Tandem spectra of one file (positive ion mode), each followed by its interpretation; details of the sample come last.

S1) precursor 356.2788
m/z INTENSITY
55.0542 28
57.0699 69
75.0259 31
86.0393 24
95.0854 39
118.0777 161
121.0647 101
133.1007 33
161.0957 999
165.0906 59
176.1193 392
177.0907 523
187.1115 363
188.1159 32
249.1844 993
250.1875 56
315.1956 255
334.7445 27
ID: Tentatively 1,4-bis(2-tert-butylperoxypropan-2-yl)benzene, CC(C)(C)OOC(C)(C)c1ccc(C(C)(C)OOC(C)(C)C)cc1 (C20H34O4, [M+NH4]+). Estimated probability 0.54. Elutes at 10.9 min.
Chance of each structure for C20H34O4 [M+NH4]+: 1,4-bis(2-tert-butylperoxypropan-2-yl)benzene, CC(C)(C)OOC(C)(C)c1ccc(C(C)(C)OOC(C)(C)C)cc1, p=54% | not listed, p=46%
Peak formulas, by exact mass: 187.1115 = C13H15O+ | 177.0907 = C11H13O2+ | 176.1193 = C12H16O+• | 165.0906 = C10H13O2+ | 161.0957 = C11H13O+ | 121.0647 = C8H9O+ | 118.0777 = C9H10+• | 57.0699 = C4H9+

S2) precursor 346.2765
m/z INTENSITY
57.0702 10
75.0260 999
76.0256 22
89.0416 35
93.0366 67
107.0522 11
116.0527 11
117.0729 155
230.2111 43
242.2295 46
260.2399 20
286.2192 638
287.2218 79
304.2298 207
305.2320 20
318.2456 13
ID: Neutral losses: C3H6 to 304.2298. Tentative formulas, best first: C19H40NO2S+ (score 0.56, explains 83%). If right, neutral C19H39NO2S, [M+H]+. Under C19H40NO2S+: peaks explained: 304.2298 C16H34NO2S+, 286.2192 C16H32NOS+, 230.2111 C13H28NO2+, 117.0729 C6H13S+, 93.0366 C3H9OS+, 75.0260 C3H7S+. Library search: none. Elutes at 11.0 min.

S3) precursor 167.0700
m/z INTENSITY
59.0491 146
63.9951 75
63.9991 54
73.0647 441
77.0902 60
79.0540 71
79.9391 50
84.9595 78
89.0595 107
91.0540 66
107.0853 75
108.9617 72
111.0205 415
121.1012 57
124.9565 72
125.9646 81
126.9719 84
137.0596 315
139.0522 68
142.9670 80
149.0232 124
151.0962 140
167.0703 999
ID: C9H11O3+; most likely C9H10O3 as [M+H]+. No structure assigned. Elutes at 10.9 min.

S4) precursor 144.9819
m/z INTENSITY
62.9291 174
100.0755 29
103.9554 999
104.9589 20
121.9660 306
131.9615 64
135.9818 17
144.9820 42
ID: Reads as inorganic or metal-containing ion. Estimated probability 0.80. Elutes at 11.0 min.

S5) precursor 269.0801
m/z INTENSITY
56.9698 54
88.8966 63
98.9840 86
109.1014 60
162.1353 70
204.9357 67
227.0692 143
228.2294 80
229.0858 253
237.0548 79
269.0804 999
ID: Tentative composition C16H13O4+. Elutes at 10.9 min.

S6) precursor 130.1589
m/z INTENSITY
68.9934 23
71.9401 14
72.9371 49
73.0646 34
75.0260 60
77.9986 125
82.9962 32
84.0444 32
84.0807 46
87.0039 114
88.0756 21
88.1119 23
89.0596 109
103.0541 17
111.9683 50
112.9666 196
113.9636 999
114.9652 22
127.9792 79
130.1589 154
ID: Tentative composition C8H20N+. May be an in-source fragment. Some main peaks are unassigned, so the spectrum may be mixed. Elutes at 10.9 min.

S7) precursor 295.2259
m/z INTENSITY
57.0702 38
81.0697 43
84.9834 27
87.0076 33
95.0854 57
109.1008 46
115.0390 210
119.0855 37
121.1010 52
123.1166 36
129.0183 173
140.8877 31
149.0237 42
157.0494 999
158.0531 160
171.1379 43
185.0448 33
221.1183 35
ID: Tentative composition C18H31O3+. A better scan would help confirm this. Some main peaks are unassigned, so the spectrum may be mixed. Elutes at 10.9 min.

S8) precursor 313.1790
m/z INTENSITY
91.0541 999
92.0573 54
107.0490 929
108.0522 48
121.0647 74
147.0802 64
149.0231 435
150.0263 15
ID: C20H25O3+; most likely C20H24O3 as [M+H]+. No structure assigned. Estimated probability 0.85. Elutes at 10.9 min.
Peak formulas, by exact mass: 149.0231 = C8H5O3+ | 147.0802 = C10H11O+ | 121.0647 = C8H9O+ | 107.0490 = C7H7O+ | 91.0541 = C7H7+

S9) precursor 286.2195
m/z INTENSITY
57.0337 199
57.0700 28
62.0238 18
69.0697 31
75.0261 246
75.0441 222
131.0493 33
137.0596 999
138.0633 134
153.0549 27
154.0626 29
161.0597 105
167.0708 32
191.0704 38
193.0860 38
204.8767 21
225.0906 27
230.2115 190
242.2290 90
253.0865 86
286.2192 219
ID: By mass alone: 75.0441 C3H7O2+, 57.0337 C3H5O+. Formula: undetermined. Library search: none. Elutes at 11.0 min.

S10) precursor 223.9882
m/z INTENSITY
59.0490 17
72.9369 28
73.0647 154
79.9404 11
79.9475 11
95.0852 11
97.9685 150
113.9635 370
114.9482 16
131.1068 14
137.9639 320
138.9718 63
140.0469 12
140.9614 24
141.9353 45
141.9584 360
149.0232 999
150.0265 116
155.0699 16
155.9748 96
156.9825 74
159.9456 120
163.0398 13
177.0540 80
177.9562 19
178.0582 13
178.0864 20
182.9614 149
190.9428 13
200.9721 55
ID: Reads as inorganic or metal-containing ion. Estimated probability 0.80. Elutes at 11.1 min.

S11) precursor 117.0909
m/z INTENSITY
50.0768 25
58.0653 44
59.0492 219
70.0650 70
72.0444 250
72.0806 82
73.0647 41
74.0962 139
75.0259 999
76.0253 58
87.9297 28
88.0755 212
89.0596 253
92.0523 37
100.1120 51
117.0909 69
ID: Composition C6H13O2+; not identified further. This ion alone may not settle the call. Some main peaks are unassigned, so the spectrum may be mixed. Elutes at 10.9 min.

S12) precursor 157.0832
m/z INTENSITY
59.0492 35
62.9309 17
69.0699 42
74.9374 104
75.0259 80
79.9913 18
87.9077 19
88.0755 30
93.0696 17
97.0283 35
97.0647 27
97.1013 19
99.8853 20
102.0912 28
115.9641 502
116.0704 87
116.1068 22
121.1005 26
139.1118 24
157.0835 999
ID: Composition C6H14NaO3+; not identified further. This ion alone may not settle the call. Elutes at 10.9 min.

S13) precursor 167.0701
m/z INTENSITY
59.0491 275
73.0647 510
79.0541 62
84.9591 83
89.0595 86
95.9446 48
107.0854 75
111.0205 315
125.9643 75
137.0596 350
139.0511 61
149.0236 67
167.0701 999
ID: C9H11O3+; most likely C9H10O3 as [M+H]+. No structure assigned. Elutes at 11.1 min.

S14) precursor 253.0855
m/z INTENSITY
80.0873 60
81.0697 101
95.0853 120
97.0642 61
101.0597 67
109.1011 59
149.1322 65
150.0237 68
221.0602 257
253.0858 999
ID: Tentative composition C16H13O3+. Elutes at 10.9 min.

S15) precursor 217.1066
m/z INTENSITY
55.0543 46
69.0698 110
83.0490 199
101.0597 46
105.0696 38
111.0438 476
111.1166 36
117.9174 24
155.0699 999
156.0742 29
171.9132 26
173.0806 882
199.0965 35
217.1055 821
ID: [M+H]+ of C10H16O5; a weak lead is Lactone G (AA-DEG), O=C1CCCCC(=O)OCCOCCO1 or something close to it. Estimated probability 0.67. Elutes at 11.1 min.
Chance of each structure: Lactone G (AA-DEG), O=C1CCCCC(=O)OCCOCCO1 as [M+H]+, p=47% | bis(2-hydroxyethyl) hexanedioate, O=C(CCCCC(=O)OCCO)OCCO as [M+H-H2O]+, p=7% | 6-[2-(2-hydroxyethoxy)ethoxy]-6-oxohexanoic acid, O=C(O)CCCCC(=O)OCCOCCO as [M+H-H2O]+, p=6% | not listed, p=40%
Peak formulas, by exact mass: 217.1055 = C10H17O5+ precursor | 173.0806 = C8H13O4+ | 155.0699 = C8H11O3+ | 111.0438 = C6H7O2+ | 101.0597 = C5H9O2+ | 83.0490 = C5H7O+ | 69.0698 = C5H9+ | 55.0543 = C4H7+

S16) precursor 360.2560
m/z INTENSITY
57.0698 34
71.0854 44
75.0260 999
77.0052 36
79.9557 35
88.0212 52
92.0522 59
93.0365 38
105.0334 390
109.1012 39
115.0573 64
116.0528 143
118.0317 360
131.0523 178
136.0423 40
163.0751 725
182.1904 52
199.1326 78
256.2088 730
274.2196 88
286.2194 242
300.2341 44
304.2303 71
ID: Tentative formulas, best first: C19H38NO3S+ (score 0.89, explains 100%). If right, neutral C19H37NO3S, [M+H]+. Under C19H38NO3S+: main product ions: 304.2303 C16H34NO2S+, 300.2341 C17H34NOS+, 286.2194 C16H32NOS+, 274.2196 C15H32NOS+, 256.2088 C15H30NS+, 199.1326 C11H19O3+, 182.1904 C12H24N+, 163.0751 C10H11O2+, 131.0523 C6H11OS+, 118.0317 C4H8NOS+, 116.0528 C5H10NS+, 115.0573 C6H11S+, 105.0334 C7H5O+, 92.0522 C3H10NS+, 88.0212 C3H6NS+, 75.0260 C3H7S+, 71.0854 C5H11+. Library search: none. Elutes at 11.0 min.

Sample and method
Listed for the study as a whole: Aspergillaceae sp., Meruliaceae sp.
Instrument: Q Exactive Plus
This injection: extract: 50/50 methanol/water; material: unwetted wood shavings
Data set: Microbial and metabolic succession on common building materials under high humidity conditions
Keywords: metabolomics, built environment, wood
Repository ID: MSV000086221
